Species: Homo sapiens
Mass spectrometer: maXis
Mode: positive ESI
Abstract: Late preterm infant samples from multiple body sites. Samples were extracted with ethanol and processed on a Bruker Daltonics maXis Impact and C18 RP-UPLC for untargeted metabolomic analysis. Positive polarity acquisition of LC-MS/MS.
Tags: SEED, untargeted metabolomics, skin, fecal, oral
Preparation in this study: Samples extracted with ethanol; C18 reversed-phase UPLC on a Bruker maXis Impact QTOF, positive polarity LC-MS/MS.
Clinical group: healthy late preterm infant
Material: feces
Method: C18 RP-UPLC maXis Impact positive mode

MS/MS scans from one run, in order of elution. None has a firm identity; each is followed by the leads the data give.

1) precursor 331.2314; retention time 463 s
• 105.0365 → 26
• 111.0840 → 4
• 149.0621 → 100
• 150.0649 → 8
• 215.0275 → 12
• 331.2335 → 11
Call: Formula candidates: C18H35O3S+ 0.15.

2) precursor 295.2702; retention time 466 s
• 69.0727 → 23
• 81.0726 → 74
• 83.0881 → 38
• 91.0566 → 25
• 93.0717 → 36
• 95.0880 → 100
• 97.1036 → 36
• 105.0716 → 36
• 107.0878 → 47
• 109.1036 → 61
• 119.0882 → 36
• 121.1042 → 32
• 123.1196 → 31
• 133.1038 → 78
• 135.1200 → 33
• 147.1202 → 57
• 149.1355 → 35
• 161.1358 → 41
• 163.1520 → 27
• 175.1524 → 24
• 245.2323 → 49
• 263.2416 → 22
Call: By mass alone: 93.0717 C7H9+.

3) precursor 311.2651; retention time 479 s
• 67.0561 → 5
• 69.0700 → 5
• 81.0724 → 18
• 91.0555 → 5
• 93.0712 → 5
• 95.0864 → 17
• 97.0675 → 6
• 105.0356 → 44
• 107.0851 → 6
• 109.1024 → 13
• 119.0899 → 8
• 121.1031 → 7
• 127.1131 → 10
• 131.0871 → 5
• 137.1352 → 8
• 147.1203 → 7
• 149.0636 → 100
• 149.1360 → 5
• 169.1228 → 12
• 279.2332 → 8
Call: By mass alone: 109.1024 C8H13+, 95.0864 C7H11+, 93.0712 C7H9+, 69.0700 C5H9+.

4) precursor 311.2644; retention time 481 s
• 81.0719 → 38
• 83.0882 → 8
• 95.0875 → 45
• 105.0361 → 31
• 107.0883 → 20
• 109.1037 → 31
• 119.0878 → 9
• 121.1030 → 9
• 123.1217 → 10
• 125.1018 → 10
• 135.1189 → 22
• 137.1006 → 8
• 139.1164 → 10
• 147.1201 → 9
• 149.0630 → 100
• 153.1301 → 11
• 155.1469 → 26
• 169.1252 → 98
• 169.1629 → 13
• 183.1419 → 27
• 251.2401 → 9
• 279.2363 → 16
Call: Mass differences fit CH4O to 279.2363. By mass alone: 95.0875 C7H11+, 81.0719 C6H9+.

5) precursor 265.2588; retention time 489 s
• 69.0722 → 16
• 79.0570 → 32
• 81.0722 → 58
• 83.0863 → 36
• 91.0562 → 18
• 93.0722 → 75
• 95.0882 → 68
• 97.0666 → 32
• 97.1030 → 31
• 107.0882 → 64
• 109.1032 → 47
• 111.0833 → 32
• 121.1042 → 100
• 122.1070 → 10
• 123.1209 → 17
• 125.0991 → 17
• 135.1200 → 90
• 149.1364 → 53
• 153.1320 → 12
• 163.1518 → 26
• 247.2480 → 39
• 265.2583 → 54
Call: Mass differences fit H2O to 247.2480.

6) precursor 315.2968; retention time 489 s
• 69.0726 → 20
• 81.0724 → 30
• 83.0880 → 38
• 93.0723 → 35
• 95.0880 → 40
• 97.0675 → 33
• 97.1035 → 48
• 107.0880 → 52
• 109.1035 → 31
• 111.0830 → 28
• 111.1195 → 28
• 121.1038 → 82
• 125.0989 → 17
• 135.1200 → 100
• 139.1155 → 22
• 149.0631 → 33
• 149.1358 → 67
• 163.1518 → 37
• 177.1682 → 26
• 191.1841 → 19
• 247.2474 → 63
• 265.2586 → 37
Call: No confident match or formula.

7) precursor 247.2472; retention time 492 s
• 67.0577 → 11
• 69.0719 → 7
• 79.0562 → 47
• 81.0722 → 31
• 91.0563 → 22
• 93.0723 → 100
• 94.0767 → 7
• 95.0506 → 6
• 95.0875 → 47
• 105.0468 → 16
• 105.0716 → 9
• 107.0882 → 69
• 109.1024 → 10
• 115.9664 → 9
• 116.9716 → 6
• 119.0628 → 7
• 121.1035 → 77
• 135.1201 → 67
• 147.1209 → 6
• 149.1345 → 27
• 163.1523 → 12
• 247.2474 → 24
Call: Unassigned.

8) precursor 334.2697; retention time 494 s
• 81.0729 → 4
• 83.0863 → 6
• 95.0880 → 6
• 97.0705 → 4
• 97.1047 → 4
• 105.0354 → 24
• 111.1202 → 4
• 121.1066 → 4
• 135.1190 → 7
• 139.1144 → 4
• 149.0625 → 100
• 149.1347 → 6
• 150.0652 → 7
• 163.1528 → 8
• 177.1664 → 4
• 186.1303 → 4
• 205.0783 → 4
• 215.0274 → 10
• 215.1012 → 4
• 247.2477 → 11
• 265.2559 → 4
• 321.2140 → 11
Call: By mass alone: 83.0863 C6H11+.
